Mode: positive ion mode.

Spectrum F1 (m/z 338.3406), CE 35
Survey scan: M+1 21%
83.086 100 C6H11+
97.102 94 C7H13+
69.071 93 C5H9+
95.086 63 C7H11+
135.117 50 C10H15+
71.086 49 C5H11+
81.070 48 C6H9+
111.117 47 C8H15+
121.101 44 C9H13+
109.101 42 C8H13+
149.132 38 C11H17+
114.092 35 C6H12NO+
100.076 34 C5H10NO+
57.071 31 C4H9+
-> C22H44NO+; most likely C22H43NO as [M+H]+. No structure assigned. Likely class: Fatty Acyls. Retention 1.7 min.

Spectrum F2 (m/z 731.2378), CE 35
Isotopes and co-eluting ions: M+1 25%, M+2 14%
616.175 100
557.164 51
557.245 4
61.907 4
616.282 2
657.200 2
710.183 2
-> Ranked ion formulas (unconfirmed): C36H45O12P2+ 0.27. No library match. Retention 6.1 min.

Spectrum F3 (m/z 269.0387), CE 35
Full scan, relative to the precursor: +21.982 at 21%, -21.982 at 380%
176.992 100 C3H7NaO5P+ (loss of C3H8O3)
269.039 37 C6H15NaO8P+ (precursor)
195.003 32 C3H9NaO6P+ (loss of C3H6O2)
115.037 11 C3H8NaO3+
251.030 9 C6H13NaO7P+ (loss of H2O)
244.114 7
184.186 7
56.968 6
112.005 6
-> Tentatively glycero-3-phospho-(1'-glycerol), O=P(O)(OCC(O)CO)OCC(O)CO (C6H15O8P, [M+Na]+). Retention 6.5 min.
Candidates for C6H15O8P [M+Na]+, with the chance of each: glycero-3-phospho-(1'-glycerol), O=P(O)(OCC(O)CO)OCC(O)CO, p=50%; bis(1,3-dihydroxypropan-2-yl) hydrogen phosphate, O=P(O)(OC(CO)CO)OC(CO)CO, p=7%; O=P(O)(OCC(O)CO)OC(CO)CO, p=4%; not listed, p=39%

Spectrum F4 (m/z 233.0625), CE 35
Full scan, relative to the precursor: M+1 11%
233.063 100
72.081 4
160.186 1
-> Composition C7H14NaO7+; not identified further. Another ion of the same compound would help confirm this. Retention 6.8 min.

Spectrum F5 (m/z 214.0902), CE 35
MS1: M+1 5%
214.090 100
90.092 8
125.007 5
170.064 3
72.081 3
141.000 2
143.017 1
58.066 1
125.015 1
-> Best ion formula, uncertain: C7H18NO4S+. The selected precursor is its M+2 isotope peak. Retention 7.6 min.

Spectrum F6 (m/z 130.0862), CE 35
84.045 100 C4H6NO+ (loss of C2H6O)
130.086 26 C6H12NO2+ (precursor)
86.007 24
84.081 23 C5H10N+ (loss of CH2O2)
85.065 22 C5H9O+ (loss of CH3NO)
-> C6H12NO2+; most likely C6H11NO2 as [M+H]+. No structure assigned. The spectrum may be mixed. Retention 10.3 min.

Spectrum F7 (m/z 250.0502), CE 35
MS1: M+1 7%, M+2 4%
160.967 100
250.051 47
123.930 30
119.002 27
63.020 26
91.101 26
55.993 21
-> Composition C7H17KNO4S+; not identified further. Another ion of the same compound would help confirm this. Retention 11.3 min.

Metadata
Source: Mus musculus
Acquired on: Thermo Q Exactive Orbitrap
Preparation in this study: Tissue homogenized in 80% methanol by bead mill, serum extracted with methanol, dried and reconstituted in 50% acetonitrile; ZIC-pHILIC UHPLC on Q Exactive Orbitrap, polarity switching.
This injection: health: diabetic pregnancy (hyperglycemic); genotype: Akita diabetic dam; material: fetal heart; time: embryonic day 12; treatment: 13C-glucose infusion of dam for 3 hours
Dataset: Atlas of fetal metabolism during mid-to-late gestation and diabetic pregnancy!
